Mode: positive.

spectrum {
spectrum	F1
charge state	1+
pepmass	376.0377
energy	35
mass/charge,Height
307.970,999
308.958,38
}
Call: Composition C15H17Cl3N3O2+; not identified further. A better scan would help confirm this. Some main peaks are unassigned, so the spectrum may be mixed. Eluted at 533 s.

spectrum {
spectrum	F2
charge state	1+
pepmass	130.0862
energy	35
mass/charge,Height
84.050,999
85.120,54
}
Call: Best ion formula, uncertain: C6H12NO2+. Some main peaks are unassigned, so the spectrum may be mixed. Eluted at 533 s.

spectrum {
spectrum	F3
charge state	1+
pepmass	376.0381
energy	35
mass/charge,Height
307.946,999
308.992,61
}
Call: Composition C15H17Cl3N3O2+; not identified further. A better scan would help confirm this. Some main peaks are unassigned, so the spectrum may be mixed. Eluted at 534 s.

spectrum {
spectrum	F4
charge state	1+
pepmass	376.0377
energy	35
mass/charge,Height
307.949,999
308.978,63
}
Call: Composition C15H17Cl3N3O2+; not identified further. A better scan would help confirm this. Some main peaks are unassigned, so the spectrum may be mixed. Eluted at 536 s.

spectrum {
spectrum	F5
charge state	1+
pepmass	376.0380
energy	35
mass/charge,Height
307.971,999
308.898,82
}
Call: Composition C15H17Cl3N3O2+; not identified further. A better scan would help confirm this. Some main peaks are unassigned, so the spectrum may be mixed. Eluted at 538 s.

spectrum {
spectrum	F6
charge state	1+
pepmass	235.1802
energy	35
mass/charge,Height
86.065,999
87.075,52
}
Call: Best ion formula, uncertain: C14H23N2O+. Some main peaks are unassigned, so the spectrum may be mixed. Eluted at 539 s.

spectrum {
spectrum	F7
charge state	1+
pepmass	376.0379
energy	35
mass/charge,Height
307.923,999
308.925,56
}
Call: Composition C15H17Cl3N3O2+; not identified further. A better scan would help confirm this. Some main peaks are unassigned, so the spectrum may be mixed. Eluted at 539 s.

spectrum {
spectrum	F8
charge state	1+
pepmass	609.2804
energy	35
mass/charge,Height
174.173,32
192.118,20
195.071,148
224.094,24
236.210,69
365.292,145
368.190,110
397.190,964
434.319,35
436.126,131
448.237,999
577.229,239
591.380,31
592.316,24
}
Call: [M+H]+ of C33H40N2O9; best candidate, uncertain: Reserpine, COC(=O)C1C2CC3c4[nH]c5cc(OC)ccc5c4CCN3CC2CC(OC(=O)c2cc(OC)c(OC)c(OC)c2)C1OC. A better scan would help confirm this. Eluted at 540 s.
Chance of each structure for C33H40N2O9 [M+H]+: Reserpine, COC(=O)C1C2CC3c4[nH]c5cc(OC)ccc5c4CCN3CC2CC(OC(=O)c2cc(OC)c(OC)c(OC)c2)C1OC: 0.52; Methoserpidine, COC(=O)C1C2CC3c4[nH]c5ccc(OC)cc5c4CCN3CC2CC(OC(=O)c2cc(OC)c(OC)c(OC)c2)C1OC: 0.22; none of these: 0.26
Assigned peaks: 368.190 C15H30NO9+; 397.190 C26H25N2O2+

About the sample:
Source given for the study: Cucurbita maxima
MS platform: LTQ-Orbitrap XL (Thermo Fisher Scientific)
Sample metadata: isolate: KDRI2022_SE67_CM0001; tissue: fruit; treatment: raw
Project: LC-MS analysis of boiled squash
Accession: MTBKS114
